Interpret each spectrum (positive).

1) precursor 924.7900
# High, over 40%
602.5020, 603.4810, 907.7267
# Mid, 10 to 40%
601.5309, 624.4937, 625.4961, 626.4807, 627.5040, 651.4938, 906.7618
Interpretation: Ion formula C59H104NO6+; adduct and structure open. What was isolated is the M+2 isotope of that ion. Retention 27.1 min.

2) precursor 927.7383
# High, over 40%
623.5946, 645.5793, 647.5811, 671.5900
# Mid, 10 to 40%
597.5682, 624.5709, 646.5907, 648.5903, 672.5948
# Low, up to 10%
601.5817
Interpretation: Ion formula C59H100NaO6+; adduct and structure open. This scan alone may not settle the call. Retention 27.1 min.

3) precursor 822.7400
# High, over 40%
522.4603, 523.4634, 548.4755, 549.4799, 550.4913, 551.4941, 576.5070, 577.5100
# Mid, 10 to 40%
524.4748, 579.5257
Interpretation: No annotation. Retention 27.2 min.

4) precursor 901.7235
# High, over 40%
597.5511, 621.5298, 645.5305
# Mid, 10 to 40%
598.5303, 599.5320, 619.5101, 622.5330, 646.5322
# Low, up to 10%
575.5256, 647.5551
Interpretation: Ion formula C57H98NaO6+; adduct and structure open. This scan alone may not settle the call. Retention 27.2 min.

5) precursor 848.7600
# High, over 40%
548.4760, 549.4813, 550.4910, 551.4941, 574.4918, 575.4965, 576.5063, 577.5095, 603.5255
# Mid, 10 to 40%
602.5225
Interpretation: Ion formula C53H100NO6+; adduct and structure open. What was isolated is the M+2 isotope of that ion. Retention 27.2 min.

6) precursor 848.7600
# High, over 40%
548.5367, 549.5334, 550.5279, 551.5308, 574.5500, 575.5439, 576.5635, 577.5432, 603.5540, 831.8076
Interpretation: Ion formula C53H100NO6+; adduct and structure open. What was isolated is the M+2 isotope of that ion. Retention 27.2 min.

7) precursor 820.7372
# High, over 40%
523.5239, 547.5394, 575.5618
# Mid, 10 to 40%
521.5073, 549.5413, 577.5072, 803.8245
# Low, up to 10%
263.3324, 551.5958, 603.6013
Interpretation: Ion formula C51H98NO6+; adduct and structure open. This scan alone may not settle the call. Some main peaks are unassigned, so the spectrum may be mixed. Retention 27.3 min.

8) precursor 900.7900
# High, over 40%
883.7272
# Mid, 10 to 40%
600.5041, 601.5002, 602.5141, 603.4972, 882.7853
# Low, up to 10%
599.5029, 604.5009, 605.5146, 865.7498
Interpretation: Ion formula C57H104NO6+; adduct and structure open. What was isolated is the M+2 isotope of that ion. Retention 27.3 min.

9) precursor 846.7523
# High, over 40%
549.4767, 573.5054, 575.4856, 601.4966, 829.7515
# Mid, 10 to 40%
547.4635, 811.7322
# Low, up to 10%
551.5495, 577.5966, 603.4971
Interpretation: Ion formula C53H100NO6+; adduct and structure open. This scan alone may not settle the call. Retention 27.3 min.

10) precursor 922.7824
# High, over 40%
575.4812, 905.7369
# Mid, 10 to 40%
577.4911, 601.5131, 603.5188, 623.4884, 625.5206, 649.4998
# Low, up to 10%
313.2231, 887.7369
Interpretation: C59H104NO6+; most likely C59H100O6 as [M+NH4]+. No structure assigned. Retention 27.3 min.

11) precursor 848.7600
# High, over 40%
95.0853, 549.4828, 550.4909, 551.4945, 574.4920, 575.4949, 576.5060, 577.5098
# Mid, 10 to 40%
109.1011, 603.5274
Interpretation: Ion formula C53H100NO6+; adduct and structure open. What was isolated is the M+2 isotope of that ion. Retention 27.3 min.

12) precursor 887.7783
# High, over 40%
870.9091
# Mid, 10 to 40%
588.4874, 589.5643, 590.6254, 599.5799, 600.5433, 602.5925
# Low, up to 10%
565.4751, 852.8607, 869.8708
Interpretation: Ion formula probably C55H103N2O6+. Another ion of the same compound would help confirm this. Retention 27.4 min.

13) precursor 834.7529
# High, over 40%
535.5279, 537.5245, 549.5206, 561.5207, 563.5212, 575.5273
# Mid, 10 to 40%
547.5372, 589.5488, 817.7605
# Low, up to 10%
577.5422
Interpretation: Ion formula probably C52H100NO6+. Retention 27.4 min.

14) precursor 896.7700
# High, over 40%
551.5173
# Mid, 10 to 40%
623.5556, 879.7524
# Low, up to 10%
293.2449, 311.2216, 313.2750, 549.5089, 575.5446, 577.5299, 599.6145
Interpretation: C57H102NO6+; most likely C57H98O6 as [M+NH4]+. No structure assigned. Likely class: Glycerolipids. Confidence 0.80. Retention 27.4 min.
Peak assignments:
  311.2216 = C18H31O4+
  551.5173 = C39H67O+

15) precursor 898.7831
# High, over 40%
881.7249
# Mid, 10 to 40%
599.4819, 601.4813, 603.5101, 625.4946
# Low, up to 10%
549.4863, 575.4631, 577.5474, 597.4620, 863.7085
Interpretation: Ion formula C57H104NO6+; adduct and structure open. This scan alone may not settle the call. Some main peaks are unassigned, so the spectrum may be mixed. Retention 27.4 min.

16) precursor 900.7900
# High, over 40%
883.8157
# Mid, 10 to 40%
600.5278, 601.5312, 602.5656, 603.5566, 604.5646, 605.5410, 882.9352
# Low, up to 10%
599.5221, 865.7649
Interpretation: Ion formula probably C57H104NO6+. What was isolated is the M+2 isotope of that ion. Retention 27.4 min.

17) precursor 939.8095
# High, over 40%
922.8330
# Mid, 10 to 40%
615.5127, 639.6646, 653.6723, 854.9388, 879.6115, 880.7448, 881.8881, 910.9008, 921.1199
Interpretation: Ion formula probably C59H107N2O6+. Another ion of the same compound would help confirm this. Retention 27.4 min.

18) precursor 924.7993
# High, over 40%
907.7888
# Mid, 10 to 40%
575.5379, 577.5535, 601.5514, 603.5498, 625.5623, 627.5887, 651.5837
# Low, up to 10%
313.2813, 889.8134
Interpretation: Ion formula C59H106NO6+; adduct and structure open. This scan alone may not settle the call. Retention 27.5 min.

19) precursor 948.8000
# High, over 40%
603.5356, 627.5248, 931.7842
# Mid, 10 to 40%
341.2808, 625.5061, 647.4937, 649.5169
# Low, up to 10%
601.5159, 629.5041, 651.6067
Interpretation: Ion formula probably C61H106NO6+. This scan alone may not settle the call. Confidence 0.75. Retention 27.5 min.
Peak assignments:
  603.5356 = C39H71O4+
  625.5061 = C40H67NO4+•
  627.5248 = C40H69NO4+•
  647.4937 = C42H65NO4+•
  649.5169 = C43H69O4+
  651.6067 = C45H79O2+

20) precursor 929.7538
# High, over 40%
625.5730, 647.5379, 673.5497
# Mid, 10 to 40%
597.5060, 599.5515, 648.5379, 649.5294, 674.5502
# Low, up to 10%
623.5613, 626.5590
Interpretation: C59H102NaO6+; most likely C59H102O6 as [M+Na]+. No structure assigned. Likely class: Glycerolipids. This scan alone may not settle the call. Confidence 0.90. Retention 27.5 min.
Peak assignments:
  625.5730 = C46H73+
  673.5497 = C44H74NaO3+

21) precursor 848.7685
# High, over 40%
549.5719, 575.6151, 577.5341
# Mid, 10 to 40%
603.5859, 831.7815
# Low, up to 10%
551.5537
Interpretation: Ion formula probably C53H102NO6+. Retention 27.6 min.

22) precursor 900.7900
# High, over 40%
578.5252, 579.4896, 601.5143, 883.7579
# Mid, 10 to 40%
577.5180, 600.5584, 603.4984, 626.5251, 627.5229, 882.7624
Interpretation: Ion formula C57H104NO6+; adduct and structure open. Likely class: Glycerolipids. What was isolated is the M+2 isotope of that ion. Confidence 0.94. Retention 27.6 min.

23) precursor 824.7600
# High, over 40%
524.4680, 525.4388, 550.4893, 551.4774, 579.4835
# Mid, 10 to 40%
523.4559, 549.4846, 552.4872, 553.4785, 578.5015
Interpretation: Ion formula probably C51H100NO6+. What was isolated is the M+2 isotope of that ion. Retention 27.6 min.

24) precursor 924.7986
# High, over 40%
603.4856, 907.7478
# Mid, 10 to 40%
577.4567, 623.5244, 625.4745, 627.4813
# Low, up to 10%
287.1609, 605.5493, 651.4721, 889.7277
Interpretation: Ion formula probably C59H106NO6+. Retention 27.7 min.

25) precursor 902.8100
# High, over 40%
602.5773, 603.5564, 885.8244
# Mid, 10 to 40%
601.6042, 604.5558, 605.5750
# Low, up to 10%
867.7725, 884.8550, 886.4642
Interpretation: Ion formula probably C57H106NO6+. What was isolated is the M+2 isotope of that ion. Retention 27.7 min.

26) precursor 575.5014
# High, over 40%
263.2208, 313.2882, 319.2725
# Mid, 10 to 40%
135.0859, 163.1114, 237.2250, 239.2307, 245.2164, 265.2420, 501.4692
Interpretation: Ion formula probably C37H67O4+. Retention 27.7 min.

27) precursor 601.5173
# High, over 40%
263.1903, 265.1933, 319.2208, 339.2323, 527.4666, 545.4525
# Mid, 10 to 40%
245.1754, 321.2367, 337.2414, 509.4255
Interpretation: Ion formula probably C39H69O4+. Some main peaks are unassigned, so the spectrum may be mixed. Retention 27.7 min.

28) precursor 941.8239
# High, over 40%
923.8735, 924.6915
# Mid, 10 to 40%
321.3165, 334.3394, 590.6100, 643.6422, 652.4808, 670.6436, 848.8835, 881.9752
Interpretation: Ion formula probably C59H109N2O6+. Another ion of the same compound would help confirm this. Retention 27.7 min.

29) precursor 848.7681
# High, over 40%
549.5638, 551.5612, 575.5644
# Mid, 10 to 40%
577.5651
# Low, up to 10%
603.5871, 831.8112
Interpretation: Ion formula C53H102NO6+; adduct and structure open. Likely class: Glycerolipids. This scan alone may not settle the call. Confidence 0.97. Retention 27.7 min.

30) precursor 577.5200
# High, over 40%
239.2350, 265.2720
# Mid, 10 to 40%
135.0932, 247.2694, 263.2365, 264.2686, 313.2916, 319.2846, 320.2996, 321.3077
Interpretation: Ion formula C37H69O4+; adduct and structure open. This scan alone may not settle the call. Retention 27.7 min.

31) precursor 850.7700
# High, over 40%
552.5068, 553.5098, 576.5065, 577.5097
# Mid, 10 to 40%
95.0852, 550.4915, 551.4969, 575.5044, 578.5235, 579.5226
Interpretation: Low-mass fragments fit 95.0852 C7H11+. Retention 27.8 min.

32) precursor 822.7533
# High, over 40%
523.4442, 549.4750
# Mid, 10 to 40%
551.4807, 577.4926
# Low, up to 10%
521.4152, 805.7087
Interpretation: Ion formula probably C51H100NO6+. This scan alone may not settle the call. Some main peaks are unassigned, so the spectrum may be mixed. Retention 27.8 min.

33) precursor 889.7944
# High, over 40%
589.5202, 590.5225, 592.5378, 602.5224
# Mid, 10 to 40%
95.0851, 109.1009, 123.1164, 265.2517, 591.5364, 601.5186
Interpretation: Ion formula probably C55H105N2O6+. Another ion of the same compound would help confirm this. Confidence 0.89. Retention 27.8 min.
Peak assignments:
  95.0851 = C7H11+
  109.1009 = C8H13+
  123.1164 = C9H15+
  265.2517 = C18H33O+
  589.5202 = C38H69O4+
  591.5364 = C38H71O4+
  601.5186 = C39H69O4+

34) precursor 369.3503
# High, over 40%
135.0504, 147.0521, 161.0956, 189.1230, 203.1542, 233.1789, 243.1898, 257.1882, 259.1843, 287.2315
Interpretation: Ion formula C27H45+; adduct and structure open. This scan alone may not settle the call. Some main peaks are unassigned, so the spectrum may be mixed. Retention 27.9 min.

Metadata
Mass spectrometer: LTQ Velos ETD
Run type: pooled QC
Method: LC-MS/MS lipidomics positive mode
Study: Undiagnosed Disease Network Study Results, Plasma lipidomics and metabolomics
